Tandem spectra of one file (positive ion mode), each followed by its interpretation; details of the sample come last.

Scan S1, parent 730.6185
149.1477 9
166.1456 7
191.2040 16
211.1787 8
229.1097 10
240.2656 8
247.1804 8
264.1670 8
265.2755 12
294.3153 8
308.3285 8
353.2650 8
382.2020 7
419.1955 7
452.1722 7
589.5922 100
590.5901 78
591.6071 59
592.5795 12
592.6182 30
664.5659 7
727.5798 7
Ranked ion formulas (unconfirmed): C42H84NO8+ (score 0.56, explains 74%). If right, neutral C42H83NO8, [M+H]+. If C42H84NO8+: fragments: 591.6071 C40H79O2+, 590.5901 C39H76NO2+, 589.5922 C40H77O2+, 353.2650 C21H37O4+, 308.3285 C21H42N+, 294.3153 C20H40N+. Retention time: 11.3 min.

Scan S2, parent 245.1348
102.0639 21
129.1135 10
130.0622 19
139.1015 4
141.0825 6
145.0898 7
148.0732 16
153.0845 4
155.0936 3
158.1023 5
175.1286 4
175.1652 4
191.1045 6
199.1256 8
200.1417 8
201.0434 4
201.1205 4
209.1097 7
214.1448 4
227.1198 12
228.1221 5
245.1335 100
Losses from the precursor: 3 H2O to 191.1045. Retention time: 1.6 min.

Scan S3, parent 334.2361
100.0874 5
112.0847 8
116.0818 10
118.0974 56
123.0704 5
134.0553 13
141.0734 11
148.0777 7
155.0975 8
158.0957 18 C11H12N+
171.1322 5
175.1307 26
187.0918 9
200.0081 8
200.1231 12
201.1086 18
216.0988 5
217.1132 12
217.1476 100
218.1513 9
271.1720 5 C18H23O2+
274.2913 6
Best ion formula, uncertain: C20H32NO3+. This scan alone may not settle the call. Estimated probability 0.75. Retention time: 1.8 min.

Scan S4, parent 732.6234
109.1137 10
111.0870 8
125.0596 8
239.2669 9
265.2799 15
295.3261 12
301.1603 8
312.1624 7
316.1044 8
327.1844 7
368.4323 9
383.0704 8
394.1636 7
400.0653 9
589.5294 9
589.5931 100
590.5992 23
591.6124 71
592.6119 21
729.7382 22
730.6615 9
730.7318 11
Ranked ion formulas (unconfirmed): C42H87NO6P+ (score 0.17, explains 66%). Retention time: 11.1 min.

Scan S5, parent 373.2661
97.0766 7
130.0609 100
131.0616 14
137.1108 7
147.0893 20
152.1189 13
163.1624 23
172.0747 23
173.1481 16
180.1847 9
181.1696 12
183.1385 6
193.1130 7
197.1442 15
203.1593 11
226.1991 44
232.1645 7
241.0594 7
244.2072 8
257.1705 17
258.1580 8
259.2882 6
Low-mass fragments fit 97.0766 C5H9N2+. Retention time: 10.2 min.

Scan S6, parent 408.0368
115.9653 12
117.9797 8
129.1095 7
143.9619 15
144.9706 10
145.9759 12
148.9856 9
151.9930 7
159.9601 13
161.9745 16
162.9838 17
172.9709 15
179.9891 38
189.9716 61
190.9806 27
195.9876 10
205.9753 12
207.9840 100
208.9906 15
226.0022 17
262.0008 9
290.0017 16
Reads as inorganic or metal-containing ion. Estimated probability 0.80. Retention time: 3.9 min.

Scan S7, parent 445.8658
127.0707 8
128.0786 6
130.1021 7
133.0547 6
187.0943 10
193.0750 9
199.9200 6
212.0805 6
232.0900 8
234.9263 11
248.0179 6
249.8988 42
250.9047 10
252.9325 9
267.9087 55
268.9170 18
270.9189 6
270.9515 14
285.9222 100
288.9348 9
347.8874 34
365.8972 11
Reads as inorganic or metal-containing ion. This scan alone may not settle the call. Estimated probability 0.73. Retention time: 4.2 min.

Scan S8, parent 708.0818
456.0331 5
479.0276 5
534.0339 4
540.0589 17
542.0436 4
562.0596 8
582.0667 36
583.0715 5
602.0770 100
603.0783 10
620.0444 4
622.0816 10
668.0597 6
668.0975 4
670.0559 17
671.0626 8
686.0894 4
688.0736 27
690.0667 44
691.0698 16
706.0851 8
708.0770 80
Losses from the precursor: H2O to 690.0667, HF to 688.0736, C3H2O3 to 622.0816. Retention time: 1.0 min.

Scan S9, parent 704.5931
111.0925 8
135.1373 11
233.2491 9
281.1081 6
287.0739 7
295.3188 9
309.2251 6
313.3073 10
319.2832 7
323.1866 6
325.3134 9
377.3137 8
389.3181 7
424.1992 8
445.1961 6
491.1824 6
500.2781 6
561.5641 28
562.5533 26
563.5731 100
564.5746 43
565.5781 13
Losses from the precursor: C2H8NO4P to 563.5731. Low-mass fragments fit 111.0925 C6H11N2+. Retention time: 10.9 min.

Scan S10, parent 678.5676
121.1190 9
125.1489 9
137.1526 11
155.0861 8 C12H11+
195.1303 7
225.2703 7
266.1001 7 C13H16NO5+
268.1594 9
268.2935 7
287.1827 7
299.2954 13 C19H39O2+
359.2414 7 C19H35O6+
365.2880 9
366.2634 7 C21H36NO4+
381.2442 7
405.2800 7
483.2650 7
535.5497 28 C36H71O2+
537.5574 100 C36H73O2+
538.5636 32
539.5732 19
591.3607 7
Best ion formula, uncertain: C41H76NO6+. Estimated probability 0.57. Retention time: 11.0 min.

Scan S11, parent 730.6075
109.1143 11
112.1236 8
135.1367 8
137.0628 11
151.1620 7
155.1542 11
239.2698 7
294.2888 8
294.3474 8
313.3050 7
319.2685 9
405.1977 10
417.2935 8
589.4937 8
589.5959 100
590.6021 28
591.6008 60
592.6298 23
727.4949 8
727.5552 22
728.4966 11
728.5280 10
Low-mass fragments fit 155.1542 C9H19N2+. Retention time: 11.5 min.

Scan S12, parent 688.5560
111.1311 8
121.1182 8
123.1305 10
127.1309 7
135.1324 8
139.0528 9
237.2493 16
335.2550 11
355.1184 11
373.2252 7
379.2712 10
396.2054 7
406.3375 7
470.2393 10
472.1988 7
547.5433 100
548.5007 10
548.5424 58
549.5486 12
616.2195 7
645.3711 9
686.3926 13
Ranked ion formulas (unconfirmed): C42H74NO6+ (score 0.08, explains 54%). Retention time: 10.9 min.

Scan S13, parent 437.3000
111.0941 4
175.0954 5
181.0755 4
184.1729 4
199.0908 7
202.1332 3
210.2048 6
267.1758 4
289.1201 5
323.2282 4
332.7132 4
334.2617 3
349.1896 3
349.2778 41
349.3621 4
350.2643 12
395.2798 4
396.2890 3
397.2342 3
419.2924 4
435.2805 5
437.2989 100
Ranked ion formulas (unconfirmed): C22H42N2NaO5+ (score 0.10, explains 64%). Retention time: 10.2 min.

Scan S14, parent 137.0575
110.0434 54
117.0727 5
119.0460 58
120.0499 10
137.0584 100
Best ion formula, uncertain: C6H10NaO2+. Retention time: 3.4 min.

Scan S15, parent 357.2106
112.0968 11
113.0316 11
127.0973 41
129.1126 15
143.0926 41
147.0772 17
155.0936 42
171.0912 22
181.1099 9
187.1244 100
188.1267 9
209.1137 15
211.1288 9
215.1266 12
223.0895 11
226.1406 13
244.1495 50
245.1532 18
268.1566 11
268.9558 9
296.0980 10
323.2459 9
Not annotated. Retention time: 4.0 min.

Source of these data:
Species named by the depositors: Colostethus panamansis
MS platform: maXis
Medium: R2A broth
Setting: dorsal skin
Extract: ethyl acetate
Data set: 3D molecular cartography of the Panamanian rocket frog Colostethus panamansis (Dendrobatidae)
Keywords: Colostethus panamansis, 3D molecular cartography, skin-associated bacteria
